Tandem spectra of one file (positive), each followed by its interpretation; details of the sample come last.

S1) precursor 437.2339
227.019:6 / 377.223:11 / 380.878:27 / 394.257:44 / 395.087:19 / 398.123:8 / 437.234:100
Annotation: Tentative composition C18H38NaO10+. Another ion of the same compound would help confirm this. Retention 249 s.

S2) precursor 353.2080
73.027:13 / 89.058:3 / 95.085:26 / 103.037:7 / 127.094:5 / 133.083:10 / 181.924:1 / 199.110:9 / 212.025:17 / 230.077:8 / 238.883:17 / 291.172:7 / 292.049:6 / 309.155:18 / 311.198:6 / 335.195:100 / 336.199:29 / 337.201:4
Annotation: Tentative formulas, best first: C18H29N2O5+ (score 0.34, explains 35%). By mass alone: 95.085 C7H11+. Retention 364 s.

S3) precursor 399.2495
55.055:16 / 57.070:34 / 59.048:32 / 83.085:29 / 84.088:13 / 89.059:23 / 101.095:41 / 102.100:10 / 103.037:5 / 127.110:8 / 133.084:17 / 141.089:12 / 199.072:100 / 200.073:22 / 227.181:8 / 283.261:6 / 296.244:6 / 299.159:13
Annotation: Likely Tri(butoxyethyl)phosphate, CCCCOCCOP(=O)(OCCOCCCC)OCCOCCCC (C18H39O7P, [M+H]+). Class: Organic phosphoric acids and derivatives. Estimated probability 0.79. Retention 397 s.
Peaks:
199.072 C6H16O5P+
101.095 C6H13O+ (*CCOCCCC)
89.059 C4H9O2+
83.085 C6H11+
59.048 C3H7O+
57.070 C4H9+ (*CCCC)
55.055 C4H7+
Ranked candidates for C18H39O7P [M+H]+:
Tri(butoxyethyl)phosphate, CCCCOCCOP(=O)(OCCOCCCC)OCCOCCCC: 79%
tris[2-(2-methylpropoxy)ethyl] phosphate, CC(C)COCCOP(=O)(OCCOCC(C)C)OCCOCC(C)C: 4%
none of these: 17%

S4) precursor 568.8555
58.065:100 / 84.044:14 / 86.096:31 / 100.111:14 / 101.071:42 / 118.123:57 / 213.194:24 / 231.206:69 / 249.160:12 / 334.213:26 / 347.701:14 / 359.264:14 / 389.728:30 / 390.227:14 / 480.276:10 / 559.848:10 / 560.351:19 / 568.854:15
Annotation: By mass alone: 118.123 C6H16NO+, 101.071 C4H9N2O+, 86.096 C5H12N+, 84.044 C4H6NO+, 58.065 C3H8N+. Retention 444 s.

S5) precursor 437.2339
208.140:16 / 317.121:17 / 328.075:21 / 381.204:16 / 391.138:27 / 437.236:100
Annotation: Tentative composition C18H38NaO10+. Another ion of the same compound would help confirm this. Retention 177 s.

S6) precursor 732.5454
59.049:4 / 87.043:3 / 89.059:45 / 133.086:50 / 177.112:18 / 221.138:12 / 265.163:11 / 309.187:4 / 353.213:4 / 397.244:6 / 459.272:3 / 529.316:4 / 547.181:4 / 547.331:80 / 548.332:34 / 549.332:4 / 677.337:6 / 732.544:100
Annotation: Ion C36H78NO13+, likely [M+NH4]+ of C36H74O13; structure open. Class: Organooxygen compounds. Estimated probability 0.83. Retention 428 s.
Peaks:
732.544 C36H78NO13+ precursor
547.331 C24H51O13+
397.244 C18H37O9+
265.163 C12H25O6+
221.138 C10H21O5+
177.112 C8H17O4+
133.086 C6H13O3+
89.059 C4H9O2+
87.043 C4H7O2+
59.049 C3H7O+
Ranked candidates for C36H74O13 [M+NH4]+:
CCCCCCCCCCCCOCCOCCOCCOCCOCCOCCOCCOCCOCCOCCOCCOCCO: 24%
CCCCCCCCCCC(C)OCCOCCOCCOCCOCCOCCOCCOCCOCCOCCOCCOCCO (in silico): 4%
none of these: 72%

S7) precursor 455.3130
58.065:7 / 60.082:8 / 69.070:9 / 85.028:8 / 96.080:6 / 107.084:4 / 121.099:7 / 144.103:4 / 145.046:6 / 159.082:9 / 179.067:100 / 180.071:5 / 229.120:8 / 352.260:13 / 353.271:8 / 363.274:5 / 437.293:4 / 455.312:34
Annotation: By mass alone: 85.028 C4H5O2+, 69.070 C5H9+, 58.065 C3H8N+. Retention 407 s.

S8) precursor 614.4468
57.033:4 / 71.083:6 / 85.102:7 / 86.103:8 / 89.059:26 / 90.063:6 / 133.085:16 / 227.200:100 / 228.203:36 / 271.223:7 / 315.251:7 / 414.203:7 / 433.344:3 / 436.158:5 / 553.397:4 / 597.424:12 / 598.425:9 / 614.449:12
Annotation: [M+NH4]+ of C30H60O11; a weak lead is CCCCCCCCCCCC(=O)OCCOCCOCCOCCOCCOCCOCCOCCOCCO or something close to it. Class: Fatty Acyls. Estimated probability 0.58. Retention 416 s.
Peaks:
614.449 C30H64NO11+ precursor
597.424 C30H61O11+ (loss of NH3)
315.251 C18H35O4+
227.200 C14H27O2+
133.085 C6H13O3+
89.059 C4H9O2+
57.033 C3H5O+
Ranked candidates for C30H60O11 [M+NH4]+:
CCCCCCCCCCCC(=O)OCCOCCOCCOCCOCCOCCOCCOCCOCCO: 58%
none of these: 42%

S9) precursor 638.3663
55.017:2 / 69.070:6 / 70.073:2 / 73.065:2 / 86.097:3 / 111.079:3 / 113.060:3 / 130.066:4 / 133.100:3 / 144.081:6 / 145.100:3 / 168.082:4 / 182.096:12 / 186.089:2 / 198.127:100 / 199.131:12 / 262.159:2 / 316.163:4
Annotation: By mass alone: 144.081 C10H10N+, 69.070 C5H9+. Retention 388 s.

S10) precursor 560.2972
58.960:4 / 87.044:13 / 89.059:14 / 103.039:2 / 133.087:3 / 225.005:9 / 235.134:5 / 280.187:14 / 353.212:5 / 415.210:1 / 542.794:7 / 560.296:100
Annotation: Tentative formulas, best first: C27H47NO9P+ (score 0.21, explains 76%). By mass alone: 103.039 C4H7O3+, 89.059 C4H9O2+, 87.044 C4H7O2+. Retention 367 s.

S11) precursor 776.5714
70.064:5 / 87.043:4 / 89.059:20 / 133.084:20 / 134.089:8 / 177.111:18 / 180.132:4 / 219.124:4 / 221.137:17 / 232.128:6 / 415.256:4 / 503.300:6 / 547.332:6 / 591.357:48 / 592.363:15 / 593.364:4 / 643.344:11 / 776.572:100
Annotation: Tentative composition C38H82NO14+. Estimated probability 0.57. Retention 427 s.
Peaks:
776.572 C38H82NO14+ precursor
591.357 C26H55O14+
547.332 C24H51O13+
221.137 C10H21O5+
177.111 C8H17O4+
89.059 C4H9O2+
87.043 C4H7O2+
Ranked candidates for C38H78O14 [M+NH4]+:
CCCCCCCCCCCCOCCOCCOCCOCCOCCOCCOCCOCCOCCOCCOCCOCCOCCO: 18%
none of these: 82%

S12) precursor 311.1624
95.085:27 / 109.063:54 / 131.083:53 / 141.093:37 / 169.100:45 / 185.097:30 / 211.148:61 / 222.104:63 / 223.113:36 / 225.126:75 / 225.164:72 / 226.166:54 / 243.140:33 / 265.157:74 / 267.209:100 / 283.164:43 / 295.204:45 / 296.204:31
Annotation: Losses from the precursor: CH2O2 to 265.157. By mass alone: 169.100 C13H13+, 95.085 C7H11+. Retention 383 s.

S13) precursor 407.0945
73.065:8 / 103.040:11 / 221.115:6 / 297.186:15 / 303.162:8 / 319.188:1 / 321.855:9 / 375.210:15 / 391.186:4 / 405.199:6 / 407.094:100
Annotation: By mass alone: 103.040 C4H7O3+, 73.065 C4H9O+. Retention 157 s.

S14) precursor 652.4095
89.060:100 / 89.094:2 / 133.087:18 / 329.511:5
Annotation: Tentatively HO-PEG14-OH, OCCOCCOCCOCCOCCOCCOCCOCCOCCOCCOCCOCCOCCOCCO (C28H58O15, [M+NH4]+). Estimated probability 0.65. Retention 84 s.
Peaks:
89.060 C4H9O2+
Ranked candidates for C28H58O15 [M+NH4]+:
HO-PEG14-OH, OCCOCCOCCOCCOCCOCCOCCOCCOCCOCCOCCOCCOCCOCCO: 65%
none of these: 35%

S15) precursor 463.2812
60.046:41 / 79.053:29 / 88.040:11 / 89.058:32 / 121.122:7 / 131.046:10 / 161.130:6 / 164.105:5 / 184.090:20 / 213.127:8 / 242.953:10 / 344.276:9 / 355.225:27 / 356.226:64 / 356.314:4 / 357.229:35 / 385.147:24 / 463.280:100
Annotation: Tentative composition C28H40NaO4+. This scan alone may not settle the call. Retention 420 s.

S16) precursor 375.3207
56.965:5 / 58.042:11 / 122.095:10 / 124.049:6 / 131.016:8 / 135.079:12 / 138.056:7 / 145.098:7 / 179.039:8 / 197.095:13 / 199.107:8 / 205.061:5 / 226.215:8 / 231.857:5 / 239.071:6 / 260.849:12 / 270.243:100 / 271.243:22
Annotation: Tentative formulas, best first: C20H43N2O4+ (score 0.26, explains 46%). By mass alone: 138.056 C7H8NO2+. Retention 205 s.

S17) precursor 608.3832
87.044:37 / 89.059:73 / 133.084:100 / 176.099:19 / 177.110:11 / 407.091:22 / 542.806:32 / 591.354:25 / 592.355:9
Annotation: Ion formula C26H58NO14+; adduct and structure open. This scan alone may not settle the call. Some main peaks are unassigned, so the spectrum may be mixed. Retention 94 s.

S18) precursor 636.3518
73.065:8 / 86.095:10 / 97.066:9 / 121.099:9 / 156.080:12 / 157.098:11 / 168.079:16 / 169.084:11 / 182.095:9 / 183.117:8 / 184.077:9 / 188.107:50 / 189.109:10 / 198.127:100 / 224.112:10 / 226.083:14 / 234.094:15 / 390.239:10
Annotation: By mass alone: 156.080 C11H10N+, 73.065 C4H9O+. Retention 412 s.

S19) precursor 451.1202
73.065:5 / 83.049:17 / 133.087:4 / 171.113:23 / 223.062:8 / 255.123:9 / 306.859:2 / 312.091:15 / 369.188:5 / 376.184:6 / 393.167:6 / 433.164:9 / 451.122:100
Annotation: Tentative formulas, best first: C16H23N2O13+ (score 0.08, explains 61%). By mass alone: 73.065 C4H9O+. Retention 220 s.

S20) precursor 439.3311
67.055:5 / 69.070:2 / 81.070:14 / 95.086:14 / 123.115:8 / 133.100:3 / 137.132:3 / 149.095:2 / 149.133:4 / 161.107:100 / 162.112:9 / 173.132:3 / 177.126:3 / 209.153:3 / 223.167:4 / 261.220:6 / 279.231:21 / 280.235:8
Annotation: Tentative composition C28H43N2O2+. Estimated probability 0.50. Retention 331 s.
Peaks:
279.231 C18H31O2+
261.220 C18H29O+
161.107 C10H13N2+
149.133 C11H17+
95.086 C7H11+
81.070 C6H9+
67.055 C5H7+

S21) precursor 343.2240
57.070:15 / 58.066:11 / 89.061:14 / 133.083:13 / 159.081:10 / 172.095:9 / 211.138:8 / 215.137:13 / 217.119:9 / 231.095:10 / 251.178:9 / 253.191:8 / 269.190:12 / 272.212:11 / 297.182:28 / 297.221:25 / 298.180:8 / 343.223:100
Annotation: Losses from the precursor: C2H6O to 297.182. By mass alone: 58.066 C3H8N+, 57.070 C4H9+. Retention 412 s.

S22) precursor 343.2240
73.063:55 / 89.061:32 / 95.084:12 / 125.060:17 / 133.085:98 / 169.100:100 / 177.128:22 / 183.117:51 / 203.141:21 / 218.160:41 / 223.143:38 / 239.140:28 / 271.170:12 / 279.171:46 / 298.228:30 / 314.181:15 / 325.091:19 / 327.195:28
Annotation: Tentative composition C20H32NaO3+. Estimated probability 0.59. Retention 191 s.
Peaks:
327.195 C19H28NaO3+ (loss of CH4)
298.228 C19H31NaO+•
239.140 C15H20NaO+
203.141 C12H20NaO+
183.117 C14H15+
177.128 C12H17O+
169.100 C13H13+
125.060 C7H9O2+

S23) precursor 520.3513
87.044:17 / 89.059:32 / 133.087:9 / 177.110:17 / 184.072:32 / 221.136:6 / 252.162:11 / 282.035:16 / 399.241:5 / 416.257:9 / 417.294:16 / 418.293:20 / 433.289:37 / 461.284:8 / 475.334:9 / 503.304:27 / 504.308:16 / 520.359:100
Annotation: By mass alone: 133.087 C6H13O3+, 89.059 C4H9O2+, 87.044 C4H7O2+. Retention 381 s.

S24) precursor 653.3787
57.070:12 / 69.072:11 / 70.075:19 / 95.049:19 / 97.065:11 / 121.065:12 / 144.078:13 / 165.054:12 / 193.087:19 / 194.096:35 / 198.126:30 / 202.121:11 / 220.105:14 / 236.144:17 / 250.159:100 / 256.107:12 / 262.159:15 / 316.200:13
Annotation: By mass alone: 95.049 C6H7O+, 57.070 C4H9+. Retention 412 s.

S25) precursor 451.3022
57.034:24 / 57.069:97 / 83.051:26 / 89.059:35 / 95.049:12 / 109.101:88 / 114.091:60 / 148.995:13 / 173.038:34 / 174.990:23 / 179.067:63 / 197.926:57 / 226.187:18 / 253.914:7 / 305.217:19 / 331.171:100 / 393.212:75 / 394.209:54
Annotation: Tentative composition C24H44NaO6+. Another ion of the same compound would help confirm this. Some main peaks are unassigned, so the spectrum may be mixed. Retention 417 s.

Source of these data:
Organism or sample type: Tolypocladium inflatum
MS platform: 6545 Q-TOF LC/MS
Preparation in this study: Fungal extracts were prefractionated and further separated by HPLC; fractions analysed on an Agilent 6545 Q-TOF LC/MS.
Study design: Prefractions and HPLC fractions from four Tolypocladium fungal species were analysed by LC-MS and molecular networking to find peptaibols and related peptides such as tolypocladamide. The runs include methanol blanks and successive fractionation steps of T. inflatum.
Data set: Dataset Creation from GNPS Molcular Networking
